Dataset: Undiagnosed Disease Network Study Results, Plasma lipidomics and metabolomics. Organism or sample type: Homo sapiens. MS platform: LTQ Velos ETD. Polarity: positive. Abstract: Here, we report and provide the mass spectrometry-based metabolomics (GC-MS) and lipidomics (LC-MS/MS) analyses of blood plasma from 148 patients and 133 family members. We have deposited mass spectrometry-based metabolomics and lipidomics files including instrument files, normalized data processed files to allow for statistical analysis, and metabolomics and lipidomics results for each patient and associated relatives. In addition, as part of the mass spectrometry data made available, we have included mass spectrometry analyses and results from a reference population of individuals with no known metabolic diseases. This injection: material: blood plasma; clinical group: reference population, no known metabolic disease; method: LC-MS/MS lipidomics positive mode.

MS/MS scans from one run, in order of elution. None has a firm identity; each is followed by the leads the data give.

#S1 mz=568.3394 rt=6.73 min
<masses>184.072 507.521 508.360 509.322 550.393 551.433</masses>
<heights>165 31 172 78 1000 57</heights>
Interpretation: Ion formula probably C30H51NO7P+. Some main peaks are unassigned, so the spectrum may be mixed.

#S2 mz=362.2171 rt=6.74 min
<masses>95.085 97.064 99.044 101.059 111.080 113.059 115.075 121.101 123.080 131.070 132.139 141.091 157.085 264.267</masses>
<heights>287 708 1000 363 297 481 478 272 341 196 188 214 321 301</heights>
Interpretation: Ion C17H32NO7+, likely [M+NH4]+ of C17H28O7; structure open.
Annotated peaks: 157.085: C8H13O3+ | 141.091: C8H13O2+ | 131.070: C6H11O3+ | 123.080: C8H11O+ | 121.101: C9H13+ | 115.075: C6H11O2+ | 113.059: C6H9O2+ | 111.080: C7H11O+ | 101.059: C5H9O2+ | 99.044: C5H7O2+ | 97.064: C6H9O+ | 95.085: C7H11+

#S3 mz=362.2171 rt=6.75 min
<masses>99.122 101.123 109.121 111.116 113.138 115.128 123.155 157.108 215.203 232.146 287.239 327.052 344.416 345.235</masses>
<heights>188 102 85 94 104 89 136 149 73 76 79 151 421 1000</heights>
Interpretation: Composition C17H32NO7+; not identified further. This scan alone may not settle the call.

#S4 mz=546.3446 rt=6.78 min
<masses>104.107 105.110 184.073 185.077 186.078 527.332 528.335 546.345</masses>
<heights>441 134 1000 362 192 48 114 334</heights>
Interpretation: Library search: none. Formula: undetermined. Neutral losses: H2O to 528.335. Small ions: 104.107 C5H14NO+.

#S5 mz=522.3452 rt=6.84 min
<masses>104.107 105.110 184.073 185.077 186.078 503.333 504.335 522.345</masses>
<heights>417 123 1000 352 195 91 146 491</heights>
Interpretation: Likely the lipid LPC 18:2 (C26H50NO7P, [M+H]+). The selected precursor is its M+2 isotope peak.

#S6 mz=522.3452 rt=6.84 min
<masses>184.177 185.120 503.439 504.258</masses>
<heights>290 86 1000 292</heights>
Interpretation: Composition C26H51NO7P+; not identified further. The selected precursor is its M+2 isotope peak.

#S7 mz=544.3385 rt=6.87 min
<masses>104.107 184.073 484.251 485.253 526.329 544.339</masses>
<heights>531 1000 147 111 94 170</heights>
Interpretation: Likely the lipid LPC 20:4 (C28H50NO7P, [M+H]+).
Annotated peaks: 544.339: C28H51NO7P+ precursor | 526.329: C28H49NO6P+ (H2O lost) | 184.073: C5H15NO4P+ | 104.107: C5H14NO+

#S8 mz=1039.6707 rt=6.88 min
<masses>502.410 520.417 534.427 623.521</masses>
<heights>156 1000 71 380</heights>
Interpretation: Ion formula probably C52H101N2O14P2+. This scan alone may not settle the call. Some main peaks are unassigned, so the spectrum may be mixed.

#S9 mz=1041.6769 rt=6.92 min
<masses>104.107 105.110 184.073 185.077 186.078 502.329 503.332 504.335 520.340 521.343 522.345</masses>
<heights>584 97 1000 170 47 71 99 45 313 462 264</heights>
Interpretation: Ion formula probably C52H101N2O14P2+. The selected precursor is its M+2 isotope peak.

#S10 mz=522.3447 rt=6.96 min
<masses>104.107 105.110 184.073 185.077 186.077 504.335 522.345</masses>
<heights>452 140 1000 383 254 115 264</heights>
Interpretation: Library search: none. Formula: undetermined. Neutral losses: H2O to 504.335. Small ions: 104.107 C5H14NO+.

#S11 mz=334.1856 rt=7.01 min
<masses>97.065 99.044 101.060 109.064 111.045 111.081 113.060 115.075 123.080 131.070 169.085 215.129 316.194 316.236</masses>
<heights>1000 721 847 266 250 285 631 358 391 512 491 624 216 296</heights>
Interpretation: Ion C15H28NO7+, likely [M+NH4]+ of C15H24O7; structure open. This scan alone may not settle the call.
Annotated peaks: 169.085: C9H13O3+ | 131.070: C6H11O3+ | 123.080: C8H11O+ | 115.075: C6H11O2+ | 113.060: C6H9O2+ | 111.081: C7H11O+ | 109.064: C7H9O+ | 101.060: C5H9O2+ | 99.044: C5H7O2+ | 97.065: C6H9O+

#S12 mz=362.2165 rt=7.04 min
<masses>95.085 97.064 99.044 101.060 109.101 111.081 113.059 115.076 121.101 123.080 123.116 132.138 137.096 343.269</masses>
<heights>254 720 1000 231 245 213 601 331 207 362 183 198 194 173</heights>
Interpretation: Ion C17H32NO7+, likely [M+NH4]+ of C17H28O7; structure open.
Annotated peaks: 137.096: C9H13O+ | 123.116: C9H15+ | 123.080: C8H11O+ | 121.101: C9H13+ | 115.076: C6H11O2+ | 113.059: C6H9O2+ | 111.081: C7H11O+ | 109.101: C8H13+ | 101.060: C5H9O2+ | 99.044: C5H7O2+ | 97.064: C6H9O+ | 95.085: C7H11+

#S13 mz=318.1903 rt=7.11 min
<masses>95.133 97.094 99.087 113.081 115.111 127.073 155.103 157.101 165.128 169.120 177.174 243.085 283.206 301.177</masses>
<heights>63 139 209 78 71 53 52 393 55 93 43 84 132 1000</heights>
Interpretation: Composition C15H28NO6+; not identified further. This scan alone may not settle the call. Some main peaks are unassigned, so the spectrum may be mixed.

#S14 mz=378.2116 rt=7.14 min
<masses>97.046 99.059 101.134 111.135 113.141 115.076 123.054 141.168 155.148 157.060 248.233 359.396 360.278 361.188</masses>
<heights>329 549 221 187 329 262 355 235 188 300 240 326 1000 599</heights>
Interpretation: Ion formula probably C17H32NO8+. This scan alone may not settle the call.

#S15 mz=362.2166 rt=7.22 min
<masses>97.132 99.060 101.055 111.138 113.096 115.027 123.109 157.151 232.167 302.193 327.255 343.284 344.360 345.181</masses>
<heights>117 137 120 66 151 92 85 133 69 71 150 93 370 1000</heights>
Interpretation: Composition C17H32NO7+; not identified further. This scan alone may not settle the call.

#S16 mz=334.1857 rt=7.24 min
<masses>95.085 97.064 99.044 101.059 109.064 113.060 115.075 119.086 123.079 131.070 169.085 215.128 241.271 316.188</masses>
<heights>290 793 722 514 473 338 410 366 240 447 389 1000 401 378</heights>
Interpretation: Ion C15H28NO7+, likely [M+NH4]+ of C15H24O7; structure open. This scan alone may not settle the call.
Annotated peaks: 215.128: C11H19O4+ | 169.085: C9H13O3+ | 131.070: C6H11O3+ | 119.086: C9H11+ | 115.075: C6H11O2+ | 113.060: C6H9O2+ | 109.064: C7H9O+ | 101.059: C5H9O2+ | 99.044: C5H7O2+ | 97.064: C6H9O+ | 95.085: C7H11+

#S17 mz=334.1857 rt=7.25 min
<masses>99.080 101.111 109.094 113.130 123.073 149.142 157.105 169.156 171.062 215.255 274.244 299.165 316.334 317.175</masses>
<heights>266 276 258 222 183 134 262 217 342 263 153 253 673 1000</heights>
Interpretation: Composition C15H28NO7+; not identified further. This scan alone may not settle the call.

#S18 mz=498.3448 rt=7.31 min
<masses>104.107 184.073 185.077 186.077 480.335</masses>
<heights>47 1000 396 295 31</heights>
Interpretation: Ion formula probably C24H51NO7P+. The selected precursor is its M+2 isotope peak.

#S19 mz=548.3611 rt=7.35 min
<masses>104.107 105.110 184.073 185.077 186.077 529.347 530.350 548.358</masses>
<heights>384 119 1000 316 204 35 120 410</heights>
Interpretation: Tentatively the lipid LPC 20:3 (C28H52NO7P, [M+H]+). The selected precursor is its M+2 isotope peak.

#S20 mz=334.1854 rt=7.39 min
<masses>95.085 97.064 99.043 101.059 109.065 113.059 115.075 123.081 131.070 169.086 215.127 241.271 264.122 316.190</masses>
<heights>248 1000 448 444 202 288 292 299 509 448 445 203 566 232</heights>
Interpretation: Composition C15H28NO7+; not identified further. This scan alone may not settle the call.
Annotated peaks: 264.122: C14H18NO4+ (CH10O3 lost) | 215.127: C11H19O4+ | 169.086: C9H13O3+ | 131.070: C6H11O3+ | 123.081: C8H11O+ | 115.075: C6H11O2+ | 113.059: C6H9O2+ | 109.065: C7H9O+ | 101.059: C5H9O2+ | 99.043: C5H7O2+ | 97.064: C6H9O+ | 95.085: C7H11+

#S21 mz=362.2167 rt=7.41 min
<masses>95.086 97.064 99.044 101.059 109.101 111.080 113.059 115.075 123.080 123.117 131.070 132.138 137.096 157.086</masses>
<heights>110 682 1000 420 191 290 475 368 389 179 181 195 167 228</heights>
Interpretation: Ion C17H32NO7+, likely [M+NH4]+ of C17H28O7; structure open.
Annotated peaks: 157.086: C8H13O3+ | 137.096: C9H13O+ | 131.070: C6H11O3+ | 123.117: C9H15+ | 123.080: C8H11O+ | 115.075: C6H11O2+ | 113.059: C6H9O2+ | 111.080: C7H11O+ | 109.101: C8H13+ | 101.059: C5H9O2+ | 99.044: C5H7O2+ | 97.064: C6H9O+ | 95.086: C7H11+

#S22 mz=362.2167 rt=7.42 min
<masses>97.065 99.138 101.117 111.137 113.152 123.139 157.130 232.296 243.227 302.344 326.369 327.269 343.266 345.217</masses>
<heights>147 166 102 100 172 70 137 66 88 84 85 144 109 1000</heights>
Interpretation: Composition C17H32NO7+; not identified further. This scan alone may not settle the call.

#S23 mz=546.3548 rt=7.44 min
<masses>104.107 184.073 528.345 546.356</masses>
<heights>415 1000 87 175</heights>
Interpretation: Likely the lipid LPC 20:3 (C28H52NO7P, [M+H]+).
Annotated peaks: 546.356: C28H53NO7P+ precursor | 528.345: C28H51NO6P+ (H2O lost) | 184.073: C5H15NO4P+ | 104.107: C5H14NO+

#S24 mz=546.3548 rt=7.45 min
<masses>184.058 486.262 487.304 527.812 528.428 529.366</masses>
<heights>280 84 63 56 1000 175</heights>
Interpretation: Composition C28H53NO7P+; not identified further. This scan alone may not settle the call. Some main peaks are unassigned, so the spectrum may be mixed.

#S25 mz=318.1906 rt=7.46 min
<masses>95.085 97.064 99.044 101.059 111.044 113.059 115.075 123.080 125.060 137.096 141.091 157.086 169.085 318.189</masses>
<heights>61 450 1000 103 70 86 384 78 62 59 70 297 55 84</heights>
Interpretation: Ion C15H28NO6+, likely [M+NH4]+ of C15H24O6; structure open.
Annotated peaks: 318.189: C15H28NO6+ precursor | 169.085: C9H13O3+ | 157.086: C8H13O3+ | 141.091: C8H13O2+ | 137.096: C9H13O+ | 125.060: C7H9O2+ | 123.080: C8H11O+ | 115.075: C6H11O2+ | 113.059: C6H9O2+ | 111.044: C6H7O2+ | 101.059: C5H9O2+ | 99.044: C5H7O2+ | 97.064: C6H9O+ | 95.085: C7H11+
Candidates for C15H24O6 [M+NH4]+, with the chance of each: CC=COC1C(C2COC(C)(C)O2)OC2OC(C)(C)OC21 0.11 | not listed 0.89

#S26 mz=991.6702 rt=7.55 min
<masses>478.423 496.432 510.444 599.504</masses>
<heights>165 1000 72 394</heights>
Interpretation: Composition C48H101N2O14P2+; not identified further. This scan alone may not settle the call.
Annotated peaks: 599.504: C31H73N2O4P2+ | 478.423: C30H56NO3+

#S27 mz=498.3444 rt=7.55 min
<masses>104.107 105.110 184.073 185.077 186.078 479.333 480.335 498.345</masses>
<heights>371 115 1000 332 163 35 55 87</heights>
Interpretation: Ion formula probably C24H51NO7P+. The selected precursor is its M+2 isotope peak.

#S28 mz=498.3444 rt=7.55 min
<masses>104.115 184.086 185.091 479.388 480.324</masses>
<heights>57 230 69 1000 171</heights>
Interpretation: Ion formula probably C24H51NO7P+. The selected precursor is its M+2 isotope peak.

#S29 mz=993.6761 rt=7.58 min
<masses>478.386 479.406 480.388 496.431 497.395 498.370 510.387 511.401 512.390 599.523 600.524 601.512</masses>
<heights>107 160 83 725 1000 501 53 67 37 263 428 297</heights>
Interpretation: Ion formula probably C48H101N2O14P2+. The selected precursor is its M+2 isotope peak.
